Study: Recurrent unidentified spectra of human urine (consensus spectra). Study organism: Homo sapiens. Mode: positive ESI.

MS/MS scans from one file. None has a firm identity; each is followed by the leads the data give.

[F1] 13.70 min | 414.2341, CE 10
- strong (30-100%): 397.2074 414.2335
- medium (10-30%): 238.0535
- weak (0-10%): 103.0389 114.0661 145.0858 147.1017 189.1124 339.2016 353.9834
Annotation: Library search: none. Tentative formulas, best first: C17H36NO10+, score 0.84. The first would be C17H32O10 as [M+NH4]+. Assuming C17H36NO10+: assigned ions: 397.2074 C17H33O10+, 339.2016 C15H31O8+, 189.1124 C9H17O4+, 145.0858 C7H13O3+, 103.0389 C4H7O3+. Losses from the precursor: NH3 to 397.2074.

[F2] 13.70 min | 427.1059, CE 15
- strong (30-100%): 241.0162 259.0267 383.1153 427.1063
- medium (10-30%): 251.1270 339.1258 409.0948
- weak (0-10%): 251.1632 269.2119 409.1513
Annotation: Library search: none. No confident formula. Losses from the precursor: H2O to 409.0948, CO2 to 383.1153.

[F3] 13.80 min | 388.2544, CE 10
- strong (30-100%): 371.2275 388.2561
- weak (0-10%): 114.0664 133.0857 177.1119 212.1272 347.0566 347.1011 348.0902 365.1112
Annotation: [M+NH4]+ of C16H34O9, probably Octaethylene glycol, OCCOCCOCCOCCOCCOCCOCCOCCO. Confidence 0.85.
Ranked candidates for C16H34O9 [M+NH4]+: 0.85 Octaethylene glycol, OCCOCCOCCOCCOCCOCCOCCOCCO; 0.15 something else
Annotated peaks: 133.0857 C6H13O3+ (*CCOCCOCCO); 177.1119 C8H17O4+ (*CCOCCOCCOCCO); 371.2275 C16H35O9+ (loss of NH3); 388.2561 C16H38NO9+ precursor

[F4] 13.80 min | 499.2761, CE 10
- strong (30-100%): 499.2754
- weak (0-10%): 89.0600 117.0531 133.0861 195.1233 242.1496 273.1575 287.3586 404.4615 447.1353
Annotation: Tentative composition C22H43O12+. This ion alone may not settle the call.

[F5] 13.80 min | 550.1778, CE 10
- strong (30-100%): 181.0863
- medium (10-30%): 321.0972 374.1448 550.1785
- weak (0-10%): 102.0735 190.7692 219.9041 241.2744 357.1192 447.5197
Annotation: Composition C22H32NO15+; not identified further. This scan alone may not settle the call. Confidence 0.97.
Annotated peaks: 181.0863 C10H13O3+; 321.0972 C16H17O7+; 357.1192 C16H21O9+ (loss of C6H11NO6); 374.1448 C16H24NO9+ (loss of C6H8O6); 550.1785 C22H32NO15+ precursor

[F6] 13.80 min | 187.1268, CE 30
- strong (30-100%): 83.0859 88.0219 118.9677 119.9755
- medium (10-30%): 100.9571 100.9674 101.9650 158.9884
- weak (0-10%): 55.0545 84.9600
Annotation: Tentative composition C9H19N2S+. This spectrum alone may not be enough to confirm it. Some main peaks are unassigned, so the spectrum may be mixed.

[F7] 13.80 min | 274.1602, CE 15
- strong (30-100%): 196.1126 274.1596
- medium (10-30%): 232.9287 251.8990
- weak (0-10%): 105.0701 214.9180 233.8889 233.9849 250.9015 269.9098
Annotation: C20H20N+; most likely C20H19N as [M+H]+. No structure assigned.

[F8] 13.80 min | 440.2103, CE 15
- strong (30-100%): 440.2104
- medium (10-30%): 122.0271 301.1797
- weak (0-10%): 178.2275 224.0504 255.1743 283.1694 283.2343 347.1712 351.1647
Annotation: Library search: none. Tentative formulas, best first: C22H34NO6S+, score 0.15.
